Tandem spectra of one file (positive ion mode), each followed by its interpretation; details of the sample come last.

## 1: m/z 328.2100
59.050 705 C3H7O+
71.049 582 C4H7O+
85.065 473 C5H9O+
93.070 487 C7H9+
95.086 801 C7H11+
99.044 999 C5H7O2+
107.085 919 C8H11+
109.065 505 C7H9O+
123.080 824
125.096 905 C8H13O+
127.112 693 C8H15O+
155.107 712 C9H15O2+
183.102 498 C10H15O3+
189.127 480
-> Best ion formula, uncertain: C17H30NO5+. The call may need more than this one scan. Retention time: 152 s.

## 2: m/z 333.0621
81.070 145 C6H9+
99.044 162 C5H7O2+
107.086 214 C8H11+
109.065 249 C7H9O+
123.081 173
125.096 405 C8H13O+
137.060 331 C8H9O2+
149.060 999 C9H9O2+
150.063 145
167.070 303 C9H11O3+
183.102 213
269.174 195
279.195 247
333.063 848 C12H14N4NaO4S+ precursor
-> [M+Na]+ of C12H14N4O4S; best candidate, uncertain: Sulfadimethoxine, COc1cc(NS(=O)(=O)c2ccc(N)cc2)nc(OC)n1. Another ion of the same compound would help confirm this. Retention time: 156 s.

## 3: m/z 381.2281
59.050 259 C3H7O+
81.070 144 C6H9+
93.070 158 C7H9+
95.049 159 C6H7O+
95.086 176 C7H11+
99.044 209 C5H7O2+
107.086 178 C8H11+
109.065 185 C7H9O+
111.080 150 C7H11O+
123.042 147
123.081 165
125.096 212 C8H13O+
149.060 409 C9H9O2+
381.226 999 C21H33O6+ precursor
-> Best ion formula, uncertain: C21H33O6+. Retention time: 161 s.

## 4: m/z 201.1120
57.034 63 C3H5O+
67.055 20
81.070 149 C6H9+
85.028 83 C4H5O2+
95.086 277 C7H11+
99.044 61 C5H7O2+
99.080 47 C6H11O+
105.070 28
113.096 999 C7H13O+ (loss of C3H4O3)
114.099 75
123.080 196
124.084 23
141.091 487 C8H13O2+ (loss of C2H4O2)
142.094 49
-> Likely formula C10H16O4 ([M+H]+, ion C10H17O4+). Retention time: 152 s.

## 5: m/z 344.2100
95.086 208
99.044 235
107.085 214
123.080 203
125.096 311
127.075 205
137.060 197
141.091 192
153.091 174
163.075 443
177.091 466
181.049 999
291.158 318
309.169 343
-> Low-mass fragments fit 107.085 C8H11+, 95.086 C7H11+. No confident formula. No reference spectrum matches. Retention time: 151 s.

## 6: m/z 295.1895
95.086 556 C7H11+
99.044 422 C5H7O2+
107.085 479 C8H11+
109.065 442 C7H9O+
125.060 654 C7H9O2+
125.096 549 C8H13O+
149.096 483 C10H13O+
153.091 492 C9H13O2+
167.107 647 C10H15O2+
183.102 475 C10H15O3+
195.101 581 C11H15O3+
209.117 999 C12H17O3+ (loss of C5H10O)
277.179 610 C17H25O3+ (loss of H2O)
295.188 744 C17H27O4+ precursor
-> Likely formula C17H26O4 ([M+H]+, ion C17H27O4+). Retention time: 155 s.

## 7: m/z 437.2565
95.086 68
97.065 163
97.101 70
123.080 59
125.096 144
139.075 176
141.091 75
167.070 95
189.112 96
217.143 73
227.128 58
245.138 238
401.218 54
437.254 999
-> Low-mass fragments fit 97.101 C7H13+, 95.086 C7H11+. Tentative formulas, best first: C24H37O7+ 0.40. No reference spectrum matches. Retention time: 156 s.

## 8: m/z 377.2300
59.050 891 C3H7O+
71.049 494 C4H7O+
81.070 398 C6H9+
93.070 374 C7H9+
95.086 440 C7H11+
97.101 427 C7H13+
99.044 545 C5H7O2+
107.085 541 C8H11+
125.096 999 C8H13O+
127.075 380 C7H11O2+
153.091 443 C9H13O2+
189.112 607 C9H17O4+
227.127 409 C12H19O4+
245.138 871 C12H21O5+
-> Best ion formula, uncertain: C22H33O5+. Another ion of the same compound would help confirm this. Retention time: 162 s.

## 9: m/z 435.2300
93.070 90 C7H9+
95.085 99 C7H11+
97.065 262 C6H9O+
97.101 94 C7H13+
107.085 89 C8H11+
111.080 102 C7H11O+
125.096 197 C8H13O+
139.075 258 C8H11O2+
167.070 178 C9H11O3+
189.112 132
227.128 91
245.138 465
401.218 113
435.233 999 C26H36KO3+ precursor
-> Best ion formula, uncertain: C26H36KO3+. Another ion of the same compound would help confirm this. Retention time: 157 s.

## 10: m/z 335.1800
81.070 50 C6H9+
85.065 46 C5H9O+
93.070 39 C7H9+
95.049 40 C6H7O+
95.086 47 C7H11+
99.044 57 C5H7O2+
107.086 77 C8H11+
109.065 48 C7H9O+
123.080 54
125.096 145 C8H13O+
127.075 42 C7H11O2+
143.106 50 C8H15O2+
317.173 43 C17H26NaO4+ (loss of H2O)
335.182 999 C17H28NaO5+ precursor
-> Likely formula C17H28O5 ([M+Na]+, ion C17H28NaO5+). Retention time: 156 s.

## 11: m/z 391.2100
59.050 162 C3H7O+
83.086 68 C6H11+
95.049 61 C6H7O+
99.044 76 C5H7O2+
107.086 76 C8H11+
109.065 66 C7H9O+
111.080 61 C7H11O+
123.080 77
125.096 104 C8H13O+
143.070 64 C7H11O3+
149.023 191 C8H5O3+
213.112 118 C11H17O4+
373.196 107
391.211 999 C22H31O6+ precursor
-> Likely formula C22H30O6 ([M+H]+, ion C22H31O6+). A better scan would help confirm this. Retention time: 158 s.

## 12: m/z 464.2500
93.070 137 C7H9+
97.101 237 C7H13+
111.080 137 C7H11O+
125.096 418 C8H13O+
139.075 922 C8H11O2+
167.070 765 C9H11O3+
189.112 358 C9H17O4+
227.128 999 C12H19O4+
228.131 130
241.107 223 C12H17O5+
245.138 785 C12H21O5+
259.117 165 C12H19O6+
411.200 227 C21H31O8+ (loss of 2 H2O + NH3)
429.210 362 C21H33O9+ (loss of H2O + NH3)
-> Best ion formula, uncertain: C21H38NO10+. Retention time: 163 s.

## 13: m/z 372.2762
55.055 304 C4H7+
83.049 330 C5H7O+
97.101 622 C7H13+
99.044 408 C5H7O2+
101.060 621 C5H9O2+
107.086 422 C8H11+
111.044 751 C6H7O2+
123.080 292
125.096 999 C8H13O+
129.055 422 C6H9O3+
135.080 290 C9H11O+
143.107 364 C8H15O2+
189.112 477 C9H17O4+
227.127 422 C12H19O4+
-> Likely formula C20H34O5 ([M+NH4]+, ion C20H38NO5+). A better scan would help confirm this. Retention time: 160 s.

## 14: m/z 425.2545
85.065 56 C5H9O+
93.070 56 C7H9+
95.049 66 C6H7O+
95.085 65 C7H11+
99.044 112 C5H7O2+
107.086 77 C8H11+
109.065 87 C7H9O+
123.080 79
125.096 99 C8H13O+
127.075 58 C7H11O2+
135.080 56 C9H11O+
149.096 69 C10H13O+
153.091 83 C9H13O2+
425.253 999 C21H38NaO7+ precursor
-> Best ion formula, uncertain: C21H38NaO7+. Another ion of the same compound would help confirm this. Retention time: 163 s.

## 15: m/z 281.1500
107.049 999 C7H7O+
108.052 74
121.065 63 C8H9O+
133.065 555 C9H9O+
134.068 51
145.065 45 C10H9O+
147.080 320 C10H11O+
148.084 34
159.080 19
161.096 152 C11H13O+
173.096 25
187.112 351 C13H15O+ (loss of CH6N2O3)
188.115 49
281.151 50 C14H21N2O4+ precursor
-> Best ion formula, uncertain: C14H21N2O4+. The call may need more than this one scan. Retention time: 154 s.

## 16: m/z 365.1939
81.070 69 C6H9+
95.049 57 C6H7O+
95.086 98 C7H11+
97.065 67 C6H9O+
99.044 76 C5H7O2+
107.086 81 C8H11+
109.065 67 C7H9O+
109.101 70 C8H13+
121.101 59 C9H13+
123.080 89
125.096 81 C8H13O+
141.091 92 C8H13O2+
165.091 60 C10H13O2+
365.193 999 C20H29O6+ precursor
-> Composition C20H29O6+; not identified further. A better scan would help confirm this. Retention time: 164 s.

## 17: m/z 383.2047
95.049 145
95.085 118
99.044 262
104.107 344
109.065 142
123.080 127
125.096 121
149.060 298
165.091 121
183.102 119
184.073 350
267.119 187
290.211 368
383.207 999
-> Low-mass fragments fit 104.107 C5H14NO+, 95.085 C7H11+. Often a marker: 104.107 (choline); isomers are possible. No confident formula. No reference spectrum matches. Retention time: 153 s.

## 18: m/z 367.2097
71.049 130 C4H7O+
81.070 173 C6H9+
93.070 142 C7H9+
95.086 145 C7H11+
99.044 389 C5H7O2+
107.086 166 C8H11+
109.065 197 C7H9O+
123.042 146
123.080 144
125.096 131 C8H13O+
165.091 152 C10H13O2+
267.157 127 C15H23O4+
275.200 145 C18H27O2+ (loss of C2H4O4)
367.210 999 C20H31O6+ precursor
-> Best ion formula, uncertain: C20H31O6+. Retention time: 163 s.

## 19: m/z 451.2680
81.070 69 C6H9+
83.086 65 C6H11+
95.086 68 C7H11+
99.044 72 C5H7O2+
107.086 66 C8H11+
111.080 77 C7H11O+
123.080 77
125.096 119 C8H13O+
213.111 72 C11H17O4+
231.122 73 C11H19O5+
251.125 66
335.146 110
335.183 74 C19H27O5+
451.266 999 C25H39O7+ precursor
-> Best ion formula, uncertain: C25H39O7+. A better scan would help confirm this. Retention time: 164 s.

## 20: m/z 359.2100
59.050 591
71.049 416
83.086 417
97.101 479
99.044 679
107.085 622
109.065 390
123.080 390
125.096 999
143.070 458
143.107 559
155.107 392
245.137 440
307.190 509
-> Low-mass fragments fit 107.085 C8H11+, 97.101 C7H13+, 83.086 C6H11+, 59.050 C3H7O+. No confident formula. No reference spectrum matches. Retention time: 160 s.

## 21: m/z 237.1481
81.070 159 C6H9+
86.060 368
93.070 166 C7H9+
99.080 170 C6H11O+
107.085 491 C8H11+
109.065 218 C7H9O+
123.080 167
139.075 478 C8H11O2+ (loss of C6H10O)
149.096 165 C10H13O+ (loss of C4H8O2)
151.075 284 C9H11O2+ (loss of C5H10O)
192.138 999
219.138 371 C14H19O2+ (loss of H2O)
220.133 955
237.148 557 C14H21O3+ precursor
-> Likely formula C14H20O3 ([M+H]+, ion C14H21O3+). Retention time: 155 s.

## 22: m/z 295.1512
93.070 115 C7H9+
95.086 132 C7H11+
99.044 113 C5H7O2+
107.085 115 C8H11+
125.060 161 C7H9O2+
125.096 130 C8H13O+
149.096 117 C10H13O+
153.091 143 C9H13O2+
167.107 159 C10H15O2+
183.102 128 C10H15O3+
195.102 147 C11H15O3+
209.117 222 C12H17O3+ (loss of C4H6O2)
277.180 154
295.152 999 C16H23O5+ precursor
-> Best ion formula, uncertain: C16H23O5+. A better scan would help confirm this. Retention time: 155 s.

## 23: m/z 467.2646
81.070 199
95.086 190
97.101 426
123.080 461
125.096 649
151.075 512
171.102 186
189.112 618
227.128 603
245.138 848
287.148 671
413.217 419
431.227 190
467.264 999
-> Low-mass fragments fit 97.101 C7H13+, 95.086 C7H11+, 81.070 C6H9+. Tentative formulas, best first: C25H39O8+ 0.43. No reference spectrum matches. Retention time: 161 s.

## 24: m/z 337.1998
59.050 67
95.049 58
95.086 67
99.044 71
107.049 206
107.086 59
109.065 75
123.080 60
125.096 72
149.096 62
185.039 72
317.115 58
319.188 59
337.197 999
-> Mass differences fit H2O to 319.188. Tentative formulas, best first: C19H29O5+ 0.87. Assuming C19H29O5+: fragment formulas: 319.188 C19H27O4+, 149.096 C10H13O+, 125.096 C8H13O+, 109.065 C7H9O+, 107.086 C8H11+, 107.049 C7H7O+, 99.044 C5H7O2+, 95.086 C7H11+, 95.049 C6H7O+, 59.050 C3H7O+. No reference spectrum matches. Retention time: 155 s.

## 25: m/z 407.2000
59.050 205 C3H7O+
83.086 250 C6H11+
111.080 202 C7H11O+
125.096 204 C8H13O+
143.070 326 C7H11O3+
175.097 266 C8H15O4+
199.096 351 C10H15O4+
213.112 845 C11H17O4+
217.107 306 C10H17O5+
227.128 293 C12H19O4+
231.122 341 C11H19O5+
245.138 294 C12H21O5+
373.186 679
407.201 999 C20H32NaO7+ precursor
-> Best ion formula, uncertain: C20H32NaO7+. A better scan would help confirm this. Retention time: 157 s.

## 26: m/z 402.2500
93.070 399 C7H9+
95.086 526 C7H11+
97.065 382 C6H9O+
99.044 999 C5H7O2+
107.086 460 C8H11+
109.065 485 C7H9O+
123.080 462
125.096 633 C8H13O+
165.091 468 C10H13O2+
167.070 565 C9H11O3+
183.102 534 C10H15O3+
330.109 480
349.201 866 C20H29O5+ (loss of 2 H2O + NH3)
367.212 346 C20H31O6+ (loss of H2O + NH3)
-> Likely formula C20H32O7 ([M+NH4]+, ion C20H36NO7+). Retention time: 159 s.

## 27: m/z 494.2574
89.060 394 C4H9O2+
97.101 289 C7H13+
107.086 293 C8H11+
109.065 235 C7H9O+
123.080 319
125.096 642 C8H13O+
149.096 243 C10H13O+
151.075 399 C9H11O2+
179.070 296 C10H11O3+
189.113 329 C9H17O4+
227.128 999 C12H19O4+
245.138 414 C12H21O5+
271.117 418 C13H19O6+
441.209 292 C22H33O9+ (loss of 2 H2O + NH3)
-> Likely formula C22H36O11 ([M+NH4]+, ion C22H40NO11+). Retention time: 164 s.

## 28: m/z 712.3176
71.049 111 C4H7O+
127.075 187 C7H11O2+
131.070 63 C6H11O3+
137.060 117 C8H9O2+
145.086 999 C7H13O3+
146.089 76
151.075 191 C9H11O2+
163.075 80 C10H11O2+
177.091 59 C11H13O2+
189.091 75 C12H13O2+
287.128 121 C17H19O4+
313.143 84 C19H21O4+
331.154 303 C19H23O5+
332.157 52
-> Best ion formula, uncertain: C34H50NO15+. Retention time: 161 s.

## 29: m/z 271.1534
67.055 185 C5H7+
81.070 229 C6H9+
91.054 217 C7H7+
93.070 167 C7H9+
107.085 276 C8H11+
109.101 494 C8H13+
133.101 879 C10H13+
139.075 263 C8H11O2+
149.060 546 C9H9O2+
151.112 551 C10H15O+
219.138 169
237.148 999
253.143 180 C14H21O4+ (loss of H2O)
271.153 394 C14H23O5+ precursor
-> Best ion formula, uncertain: C14H23O5+. A better scan would help confirm this. Retention time: 155 s.

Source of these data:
Species: Homo sapiens
Acquired on: Q Exactive
This injection: material: arm skin swab; extract: ethanol-water (9:1); method: C18 reverse phase, positive ESI, Q Exactive
